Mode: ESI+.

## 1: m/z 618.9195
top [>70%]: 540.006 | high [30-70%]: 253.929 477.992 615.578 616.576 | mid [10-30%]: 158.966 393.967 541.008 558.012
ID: Likely inorganic or metal-containing ion. This scan alone may not settle the call. Estimated probability 0.78. Observed at 758 s.

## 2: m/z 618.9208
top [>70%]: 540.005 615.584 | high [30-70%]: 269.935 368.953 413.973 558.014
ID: Likely inorganic or metal-containing ion. This scan alone may not settle the call. Estimated probability 0.78. Observed at 767 s.

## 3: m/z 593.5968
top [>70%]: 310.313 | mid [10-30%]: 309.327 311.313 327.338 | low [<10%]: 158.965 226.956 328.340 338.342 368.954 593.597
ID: Ion formula probably C38H77N2O2+. This scan alone may not settle the call. Observed at 714 s.

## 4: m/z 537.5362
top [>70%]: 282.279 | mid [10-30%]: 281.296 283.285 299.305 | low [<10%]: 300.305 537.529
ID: [M+H]+ of C34H68N2O2; a weak lead is N-[2-(hexadecanoylamino)ethyl]hexadecanamide, CCCCCCCCCCCCCCCC(=O)NCCNC(=O)CCCCCCCCCCCCCCC or something close to it. Estimated probability 0.68. Observed at 715 s.
Possible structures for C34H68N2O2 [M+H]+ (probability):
- 68% N-[2-(hexadecanoylamino)ethyl]hexadecanamide, CCCCCCCCCCCCCCCC(=O)NCCNC(=O)CCCCCCCCCCCCCCC
- 32% none of these
Peak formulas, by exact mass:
- 299.305 C18H39N2O+
- 282.279 C18H36NO+
- 281.296 C18H37N2+

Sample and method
Source given for the study: food metagenome
Acquired on: maXis
Method: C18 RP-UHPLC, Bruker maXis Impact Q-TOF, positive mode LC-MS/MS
Extract: ethanol
Material: food and beverage
Study: Global Foodomics dataset 3500
Keywords: food
